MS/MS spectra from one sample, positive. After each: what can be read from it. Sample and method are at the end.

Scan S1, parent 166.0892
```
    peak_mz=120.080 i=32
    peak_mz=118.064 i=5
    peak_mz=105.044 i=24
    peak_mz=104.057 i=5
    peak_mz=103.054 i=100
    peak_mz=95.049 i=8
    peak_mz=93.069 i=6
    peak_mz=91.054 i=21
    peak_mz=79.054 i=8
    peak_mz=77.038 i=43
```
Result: Tentatively Phenylalanine, NC(Cc1ccccc1)C(=O)O or a related isomer (C9H11NO2, [M+H]+). (p = 0.51). Retention time: 1.0 min.
Peaks: 120.080: C8H10N+ | 118.064: C8H8N+ | 103.054: C8H7+ | 95.049: C6H7O+ | 93.069: C7H9+ | 91.054: C7H7+ | 79.054: C6H7+ | 77.038: C6H5+
Chance of each structure for C9H11NO2 [M+H]+: Phenylalanine, NC(Cc1ccccc1)C(=O)O: 0.34 | something else: 0.66

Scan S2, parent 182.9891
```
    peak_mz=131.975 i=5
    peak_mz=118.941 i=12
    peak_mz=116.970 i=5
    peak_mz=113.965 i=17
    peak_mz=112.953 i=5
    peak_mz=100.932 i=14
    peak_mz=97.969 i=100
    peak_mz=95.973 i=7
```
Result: Likely inorganic or metal-containing ion. (p = 0.80). Retention time: 1.7 min.

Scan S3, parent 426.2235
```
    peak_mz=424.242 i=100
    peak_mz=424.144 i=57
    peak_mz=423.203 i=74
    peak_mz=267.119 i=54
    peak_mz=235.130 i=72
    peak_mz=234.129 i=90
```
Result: Ion formula probably C25H32NO5+. This ion alone may not settle the call. Retention time: 3.8 min.

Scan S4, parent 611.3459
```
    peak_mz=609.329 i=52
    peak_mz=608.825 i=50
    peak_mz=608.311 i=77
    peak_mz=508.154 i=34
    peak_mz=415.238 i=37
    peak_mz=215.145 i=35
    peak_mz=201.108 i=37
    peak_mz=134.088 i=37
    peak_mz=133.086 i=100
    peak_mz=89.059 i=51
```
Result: Ion formula probably C33H47N4O7+. A better scan would help confirm this. Retention time: 3.9 min.

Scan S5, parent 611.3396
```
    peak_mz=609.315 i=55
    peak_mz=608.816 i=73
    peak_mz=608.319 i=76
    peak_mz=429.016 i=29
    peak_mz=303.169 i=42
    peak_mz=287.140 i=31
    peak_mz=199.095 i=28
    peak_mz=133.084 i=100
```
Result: Ion formula probably C33H47N4O7+. A better scan would help confirm this. Retention time: 4.0 min.

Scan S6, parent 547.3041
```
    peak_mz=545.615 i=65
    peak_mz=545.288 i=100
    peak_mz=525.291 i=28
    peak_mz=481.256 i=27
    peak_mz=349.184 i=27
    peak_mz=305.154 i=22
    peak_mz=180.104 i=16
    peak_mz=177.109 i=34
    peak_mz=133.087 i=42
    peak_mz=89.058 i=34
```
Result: Ion formula probably C26H47N2O8S+. This spectrum alone may not be enough to confirm it. Retention time: 4.2 min.

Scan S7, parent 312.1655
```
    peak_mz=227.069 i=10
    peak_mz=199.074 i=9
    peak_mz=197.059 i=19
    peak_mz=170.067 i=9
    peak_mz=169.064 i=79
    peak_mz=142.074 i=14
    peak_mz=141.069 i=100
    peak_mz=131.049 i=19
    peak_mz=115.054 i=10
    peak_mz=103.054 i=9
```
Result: Ion formula probably C16H26NO3S+. (p = 0.63). Retention time: 6.4 min.
Peaks: 169.064: C12H9O+ | 141.069: C11H9+ | 131.049: C9H7O+ | 115.054: C9H7+ | 103.054: C8H7+

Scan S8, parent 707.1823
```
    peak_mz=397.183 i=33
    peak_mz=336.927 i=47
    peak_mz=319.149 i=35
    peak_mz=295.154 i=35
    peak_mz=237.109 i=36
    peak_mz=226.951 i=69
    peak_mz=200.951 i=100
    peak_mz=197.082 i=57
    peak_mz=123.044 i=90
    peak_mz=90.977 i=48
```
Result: Ion formula probably C30H36NaO18+. This ion alone may not settle the call. (p = 0.90). Retention time: 10.1 min.
Peaks: 237.109: C11H18NaO4+ | 200.951: C2HO11+ | 197.082: C10H13O4+ | 123.044: C7H7O2+

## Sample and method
Source: Homo sapiens
Instrument: maXis
Material: feces
Clinical group: healthy
Study: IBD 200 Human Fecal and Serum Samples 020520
